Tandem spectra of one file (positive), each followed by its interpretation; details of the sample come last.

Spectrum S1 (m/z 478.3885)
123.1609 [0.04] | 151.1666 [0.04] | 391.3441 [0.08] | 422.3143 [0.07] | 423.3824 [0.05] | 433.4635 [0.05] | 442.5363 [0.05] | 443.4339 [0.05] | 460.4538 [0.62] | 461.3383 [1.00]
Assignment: Ion formula probably C29H52NO4+. This scan alone may not settle the call. Some main peaks are unassigned, so the spectrum may be mixed. Observed at 1987 s.

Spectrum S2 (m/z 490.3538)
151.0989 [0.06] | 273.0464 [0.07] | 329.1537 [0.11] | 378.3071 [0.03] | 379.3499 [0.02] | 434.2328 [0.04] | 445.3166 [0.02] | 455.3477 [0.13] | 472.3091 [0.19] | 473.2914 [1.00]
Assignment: Ion formula probably C29H48NO5+. This scan alone may not settle the call. Some main peaks are unassigned, so the spectrum may be mixed. Observed at 1988 s.

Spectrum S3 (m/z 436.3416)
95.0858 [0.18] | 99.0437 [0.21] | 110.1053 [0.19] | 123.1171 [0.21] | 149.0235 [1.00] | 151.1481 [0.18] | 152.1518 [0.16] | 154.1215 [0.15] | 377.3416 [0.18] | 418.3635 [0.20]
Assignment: Ion formula probably C26H46NO4+. Likely class: Benzene and substituted derivatives. Confidence 0.90. Observed at 1988 s.
Fragment ions: 95.0858 C7H11+ | 99.0437 C5H7O2+ | 123.1171 C9H15+ | 149.0235 C8H5O3+ | 151.1481 C11H19+ | 377.3416 C25H45O2+ (CHNO2 lost)

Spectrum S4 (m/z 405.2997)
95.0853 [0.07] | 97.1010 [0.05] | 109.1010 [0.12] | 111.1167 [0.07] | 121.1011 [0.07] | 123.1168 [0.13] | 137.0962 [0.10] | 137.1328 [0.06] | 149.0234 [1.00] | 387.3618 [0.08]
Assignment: C25H41O4+; most likely C25H40O4 as [M+H]+. No structure assigned. Confidence 0.85. Observed at 1998 s.
Fragment ions: 95.0853 C7H11+ | 97.1010 C7H13+ | 109.1010 C8H13+ | 111.1167 C8H15+ | 121.1011 C9H13+ | 123.1168 C9H15+ | 137.0962 C9H13O+ | 137.1328 C10H17+ | 149.0234 C8H5O3+

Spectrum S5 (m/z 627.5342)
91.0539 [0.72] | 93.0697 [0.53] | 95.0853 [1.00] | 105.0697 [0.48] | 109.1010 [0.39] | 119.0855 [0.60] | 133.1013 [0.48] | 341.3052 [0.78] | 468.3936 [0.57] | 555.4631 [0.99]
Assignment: C41H71O4+; most likely C41H72O5 as [M+H-H2O]+. No structure assigned. Likely class: Glycerolipids. Confidence 0.90. Observed at 2004 s.
Fragment ions: 91.0539 C7H7+ | 93.0697 C7H9+ | 95.0853 C7H11+ | 105.0697 C8H9+ | 109.1010 C8H13+ | 119.0855 C9H11+ | 133.1013 C10H13+ | 341.3052 C21H41O3+ | 468.3936 C32H52O2+•

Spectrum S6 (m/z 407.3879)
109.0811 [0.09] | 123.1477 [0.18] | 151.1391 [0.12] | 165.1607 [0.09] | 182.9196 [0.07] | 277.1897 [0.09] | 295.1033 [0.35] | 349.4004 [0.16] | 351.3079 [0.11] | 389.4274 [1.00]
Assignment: Composition C27H51O2+; not identified further. This scan alone may not settle the call. Some main peaks are unassigned, so the spectrum may be mixed. Observed at 2013 s.

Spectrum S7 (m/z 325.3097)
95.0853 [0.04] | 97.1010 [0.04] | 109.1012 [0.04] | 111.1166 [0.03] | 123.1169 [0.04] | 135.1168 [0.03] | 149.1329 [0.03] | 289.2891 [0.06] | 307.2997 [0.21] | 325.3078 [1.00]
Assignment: C21H41O2+; most likely C21H40O2 as [M+H]+. No structure assigned. Likely class: Fatty Acyls. Confidence 0.94. Observed at 2015 s.
Fragment ions: 95.0853 C7H11+ | 97.1010 C7H13+ | 109.1012 C8H13+ | 111.1166 C8H15+ | 123.1169 C9H15+ | 135.1168 C10H15+ | 149.1329 C11H17+ | 289.2891 C21H37+ (2 H2O lost) | 307.2997 C21H39O+ (H2O lost) | 325.3078 precursor

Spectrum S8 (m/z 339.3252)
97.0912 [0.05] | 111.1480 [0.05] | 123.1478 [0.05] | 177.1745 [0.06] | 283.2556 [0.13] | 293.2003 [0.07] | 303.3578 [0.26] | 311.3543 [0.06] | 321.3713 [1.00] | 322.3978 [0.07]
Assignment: Ion formula probably C22H43O2+. Some main peaks are unassigned, so the spectrum may be mixed. Observed at 2017 s.

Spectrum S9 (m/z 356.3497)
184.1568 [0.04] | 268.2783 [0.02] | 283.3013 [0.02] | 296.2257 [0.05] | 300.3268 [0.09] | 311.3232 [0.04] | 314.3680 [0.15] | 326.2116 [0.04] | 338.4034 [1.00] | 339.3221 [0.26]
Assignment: Ion formula probably C22H46NO2+. This scan alone may not settle the call. Some main peaks are unassigned, so the spectrum may be mixed. Observed at 2021 s.

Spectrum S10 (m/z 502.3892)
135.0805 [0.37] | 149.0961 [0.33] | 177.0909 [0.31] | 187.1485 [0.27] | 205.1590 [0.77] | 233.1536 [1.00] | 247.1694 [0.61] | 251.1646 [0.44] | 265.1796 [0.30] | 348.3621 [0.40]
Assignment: Formula candidates: C31H52NO4+ (score 0.88, explains 96%). If C31H52NO4+: main product ions: 348.3621 C24H46N+, 265.1796 C16H25O3+, 251.1646 C15H23O3+, 247.1694 C16H23O2+, 233.1536 C15H21O2+, 205.1590 C14H21O+, 187.1485 C14H19+, 177.0909 C11H13O2+, 149.0961 C10H13O+, 135.0805 C9H11O+. Observed at 2027 s.

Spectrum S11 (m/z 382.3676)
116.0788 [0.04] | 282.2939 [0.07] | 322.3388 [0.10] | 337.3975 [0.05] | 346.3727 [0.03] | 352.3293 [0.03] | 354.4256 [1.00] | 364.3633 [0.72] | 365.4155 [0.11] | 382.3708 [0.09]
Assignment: Ion formula probably C24H48NO2+. Some main peaks are unassigned, so the spectrum may be mixed. Observed at 2037 s.

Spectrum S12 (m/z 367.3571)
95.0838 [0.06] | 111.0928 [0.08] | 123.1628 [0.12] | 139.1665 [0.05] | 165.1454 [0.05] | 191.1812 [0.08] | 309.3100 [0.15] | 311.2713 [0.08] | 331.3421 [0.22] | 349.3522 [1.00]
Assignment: Ion formula probably C24H47O2+. Some main peaks are unassigned, so the spectrum may be mixed. Observed at 2045 s.

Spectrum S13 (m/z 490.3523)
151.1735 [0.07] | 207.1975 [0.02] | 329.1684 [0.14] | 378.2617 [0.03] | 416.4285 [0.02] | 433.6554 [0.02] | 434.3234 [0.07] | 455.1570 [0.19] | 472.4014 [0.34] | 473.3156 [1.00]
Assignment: Ion formula probably C29H48NO5+. This scan alone may not settle the call. Observed at 2051 s.

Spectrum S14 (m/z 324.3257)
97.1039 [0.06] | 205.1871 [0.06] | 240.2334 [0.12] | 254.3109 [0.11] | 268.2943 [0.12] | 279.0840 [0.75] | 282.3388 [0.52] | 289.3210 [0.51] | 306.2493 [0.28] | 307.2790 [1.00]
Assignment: Ion formula probably C21H42NO+. This scan alone may not settle the call. Some main peaks are unassigned, so the spectrum may be mixed. Observed at 2052 s.

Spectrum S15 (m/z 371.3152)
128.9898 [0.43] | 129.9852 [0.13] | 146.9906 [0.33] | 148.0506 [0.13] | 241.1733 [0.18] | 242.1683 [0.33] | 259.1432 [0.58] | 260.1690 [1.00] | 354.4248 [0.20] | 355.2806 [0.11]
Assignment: Composition C22H43O4+; not identified further. This scan alone may not settle the call. Some main peaks are unassigned, so the spectrum may be mixed. Observed at 2059 s.

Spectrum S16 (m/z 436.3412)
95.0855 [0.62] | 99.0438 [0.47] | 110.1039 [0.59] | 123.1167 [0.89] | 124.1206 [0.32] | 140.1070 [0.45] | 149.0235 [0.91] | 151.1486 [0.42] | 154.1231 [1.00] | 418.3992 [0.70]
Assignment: Ion formula probably C26H46NO4+. Confidence 0.88. Observed at 2060 s.
Fragment ions: 95.0855 C7H11+ | 99.0438 C5H7O2+ | 123.1167 C9H15+ | 140.1070 C8H14NO+ | 149.0235 C8H5O3+ | 151.1486 C11H19+ | 154.1231 C9H16NO+

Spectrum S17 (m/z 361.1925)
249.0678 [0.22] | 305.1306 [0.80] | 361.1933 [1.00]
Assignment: Ion formula probably C21H30O3P+. Likely class: Benzene and substituted derivatives. Confidence 0.63. Observed at 2062 s.
Fragment ions: 249.0678 C13H14O3P+ | 305.1306 C17H22O3P+ (C4H8 lost) | 361.1933 precursor
Chance of each structure for C21H29O3P [M+H]+: CC(C)(C)c1ccc(OP(C)(=O)Oc2ccc(C(C)(C)C)cc2)cc1 0.13 | CC(C)(C)c1ccccc1OP(C)(=O)Oc1ccccc1C(C)(C)C (in silico) 0.03 | none of these 0.84

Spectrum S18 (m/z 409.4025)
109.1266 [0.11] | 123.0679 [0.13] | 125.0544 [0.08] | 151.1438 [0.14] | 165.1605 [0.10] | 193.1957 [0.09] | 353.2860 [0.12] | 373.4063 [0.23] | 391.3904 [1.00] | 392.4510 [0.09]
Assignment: Composition C27H53O2+; not identified further. This scan alone may not settle the call. Observed at 2070 s.

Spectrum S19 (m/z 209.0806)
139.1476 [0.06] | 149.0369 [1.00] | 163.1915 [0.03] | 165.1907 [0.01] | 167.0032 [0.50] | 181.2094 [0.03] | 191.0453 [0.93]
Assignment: Ion formula probably C11H13O4+. This scan alone may not settle the call. Some main peaks are unassigned, so the spectrum may be mixed. Observed at 2088 s.

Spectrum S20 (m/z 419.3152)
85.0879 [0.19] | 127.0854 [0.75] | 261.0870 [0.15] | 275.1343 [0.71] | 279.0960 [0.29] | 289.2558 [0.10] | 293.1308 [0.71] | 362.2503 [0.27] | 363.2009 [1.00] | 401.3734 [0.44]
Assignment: Ion formula probably C26H43O4+. This scan alone may not settle the call. Some main peaks are unassigned, so the spectrum may be mixed. Observed at 2089 s.

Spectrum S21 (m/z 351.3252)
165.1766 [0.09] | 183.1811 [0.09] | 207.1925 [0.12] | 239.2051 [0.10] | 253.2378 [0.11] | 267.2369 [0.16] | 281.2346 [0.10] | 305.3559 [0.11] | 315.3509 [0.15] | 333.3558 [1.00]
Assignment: Composition C23H43O2+; not identified further. This scan alone may not settle the call. Some main peaks are unassigned, so the spectrum may be mixed. Observed at 2102 s.

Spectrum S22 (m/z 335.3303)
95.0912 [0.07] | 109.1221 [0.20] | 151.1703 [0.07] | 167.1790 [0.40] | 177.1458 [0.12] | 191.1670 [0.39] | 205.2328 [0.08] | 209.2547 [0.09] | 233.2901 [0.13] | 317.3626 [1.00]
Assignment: Composition C23H43O+; not identified further. This scan alone may not settle the call. Some main peaks are unassigned, so the spectrum may be mixed. Observed at 2114 s.

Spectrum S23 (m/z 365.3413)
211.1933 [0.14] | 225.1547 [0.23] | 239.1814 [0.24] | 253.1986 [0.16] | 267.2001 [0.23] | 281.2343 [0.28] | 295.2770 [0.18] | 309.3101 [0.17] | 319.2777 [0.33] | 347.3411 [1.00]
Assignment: Composition C24H45O2+; not identified further. This scan alone may not settle the call. Some main peaks are unassigned, so the spectrum may be mixed. Observed at 2120 s.

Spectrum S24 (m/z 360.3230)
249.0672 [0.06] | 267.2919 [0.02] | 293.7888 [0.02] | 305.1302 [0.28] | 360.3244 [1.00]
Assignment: Composition C22H43NNaO+; not identified further. This ion alone may not settle the call. Observed at 2120 s.

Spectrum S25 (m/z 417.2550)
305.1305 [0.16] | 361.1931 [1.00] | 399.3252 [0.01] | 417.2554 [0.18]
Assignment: C25H38O3P+; most likely C25H37O3P as [M+H]+. No structure assigned. Likely class: Benzene and substituted derivatives. This scan alone may not settle the call. Confidence 0.82. Observed at 2124 s.
Fragment ions: 305.1305 C17H22O3P+ | 361.1931 C21H30O3P+ (C4H8 lost) | 417.2554 precursor
Chance of each structure for C25H37O3P [M+H]+: CC(C)(C)c1ccc(OP(C)(=O)Oc2ccc(C(C)(C)C)cc2C(C)(C)C)cc1 (in silico) 0.06 | Cc1ccc(OP(O)Oc2ccc(C(C)(C)C)cc2C(C)(C)C)c(C(C)(C)C)c1 0.04 | Cc1cc(C(C)(C)C)ccc1OP(O)Oc1ccc(C(C)(C)C)cc1C(C)(C)C 0.03 | none of these 0.87

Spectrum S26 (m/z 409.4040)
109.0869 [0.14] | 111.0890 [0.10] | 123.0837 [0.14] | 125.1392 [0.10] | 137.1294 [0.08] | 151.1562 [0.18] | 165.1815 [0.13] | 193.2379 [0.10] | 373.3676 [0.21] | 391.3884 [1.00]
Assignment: Composition C27H53O2+; not identified further. This scan alone may not settle the call. Some main peaks are unassigned, so the spectrum may be mixed. Observed at 2134 s.

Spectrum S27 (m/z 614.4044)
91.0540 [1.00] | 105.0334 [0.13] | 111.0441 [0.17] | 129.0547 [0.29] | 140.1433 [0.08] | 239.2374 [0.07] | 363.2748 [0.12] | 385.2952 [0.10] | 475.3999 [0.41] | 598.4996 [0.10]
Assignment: Ion formula probably C36H56NO7+. Confidence 0.68. Observed at 2134 s.
Fragment ions: 91.0540 C7H7+ | 105.0334 C7H5O+ | 111.0441 C6H7O2+ | 129.0547 C6H9O3+ | 239.2374 C16H31O+ | 363.2748 C19H39O6+ | 385.2952 C22H41O5+ | 475.3999 C30H53NO3+•

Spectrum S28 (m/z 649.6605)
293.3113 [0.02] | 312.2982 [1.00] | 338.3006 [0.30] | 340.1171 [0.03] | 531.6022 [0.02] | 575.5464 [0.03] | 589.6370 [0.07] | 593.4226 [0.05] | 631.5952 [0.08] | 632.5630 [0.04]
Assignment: Ion formula probably C42H85N2O2+. This scan alone may not settle the call. Some main peaks are unassigned, so the spectrum may be mixed. Observed at 2136 s.

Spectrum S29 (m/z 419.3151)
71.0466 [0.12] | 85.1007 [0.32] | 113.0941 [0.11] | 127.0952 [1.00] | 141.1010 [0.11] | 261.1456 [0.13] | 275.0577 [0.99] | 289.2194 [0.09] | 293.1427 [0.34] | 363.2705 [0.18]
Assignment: Ion formula probably C26H43O4+. This scan alone may not settle the call. Some main peaks are unassigned, so the spectrum may be mixed. Observed at 2147 s.

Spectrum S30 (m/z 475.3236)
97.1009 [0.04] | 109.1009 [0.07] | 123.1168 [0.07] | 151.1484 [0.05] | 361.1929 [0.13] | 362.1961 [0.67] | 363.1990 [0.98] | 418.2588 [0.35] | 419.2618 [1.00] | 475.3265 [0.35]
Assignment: Precursor loses C4H8 to 419.2618. Fragments with one fitting formula: 151.1484 C11H19+, 123.1168 C9H15+, 109.1009 C8H13+. Observed at 2157 s.

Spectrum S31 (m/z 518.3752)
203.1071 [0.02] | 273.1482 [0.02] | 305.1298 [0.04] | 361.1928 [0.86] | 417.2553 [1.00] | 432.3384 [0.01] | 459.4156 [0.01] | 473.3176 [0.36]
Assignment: Formula candidates: C31H53NO3P+ (score 0.20, explains 97%). Precursor loses C2H7N to 473.3176. Observed at 2160 s.

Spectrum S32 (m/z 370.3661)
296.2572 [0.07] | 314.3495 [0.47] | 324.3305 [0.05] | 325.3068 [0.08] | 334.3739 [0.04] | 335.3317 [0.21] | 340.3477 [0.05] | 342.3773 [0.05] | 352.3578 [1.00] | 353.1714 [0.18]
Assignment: Ion formula probably C23H48NO2+. Confidence 0.61. Observed at 2165 s.
Fragment ions: 335.3317 C23H43O+ (H2O + NH3 lost) | 352.3578 C23H46NO+ (H2O lost)

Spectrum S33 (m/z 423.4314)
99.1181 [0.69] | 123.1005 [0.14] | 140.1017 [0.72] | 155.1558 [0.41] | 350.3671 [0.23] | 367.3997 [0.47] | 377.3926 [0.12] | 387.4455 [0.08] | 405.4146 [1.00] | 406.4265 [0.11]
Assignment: Ion formula probably C27H55N2O+. This scan alone may not settle the call. Observed at 2168 s.

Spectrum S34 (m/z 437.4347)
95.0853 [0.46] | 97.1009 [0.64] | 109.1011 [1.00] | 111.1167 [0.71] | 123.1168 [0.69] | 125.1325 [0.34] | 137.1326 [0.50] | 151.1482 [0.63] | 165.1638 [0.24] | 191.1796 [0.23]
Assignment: C29H57O2+; most likely C29H56O2 as [M+H]+. No structure assigned. Confidence 0.86. Observed at 2169 s.
Fragment ions: 95.0853 C7H11+ | 97.1009 C7H13+ | 109.1011 C8H13+ | 111.1167 C8H15+ | 123.1168 C9H15+ | 125.1325 C9H17+ | 137.1326 C10H17+ | 151.1482 C11H19+ | 165.1638 C12H21+ | 191.1796 C14H23+

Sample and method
Species: Homo sapiens
Instrument: LTQ Orbitrap Velos
Preparation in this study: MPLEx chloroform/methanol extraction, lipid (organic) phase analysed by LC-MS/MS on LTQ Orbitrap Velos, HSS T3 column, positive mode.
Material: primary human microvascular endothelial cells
Extract: MPLEx chloroform phase (lipids)
Treatment: mock infection
Time: 48 h
Method: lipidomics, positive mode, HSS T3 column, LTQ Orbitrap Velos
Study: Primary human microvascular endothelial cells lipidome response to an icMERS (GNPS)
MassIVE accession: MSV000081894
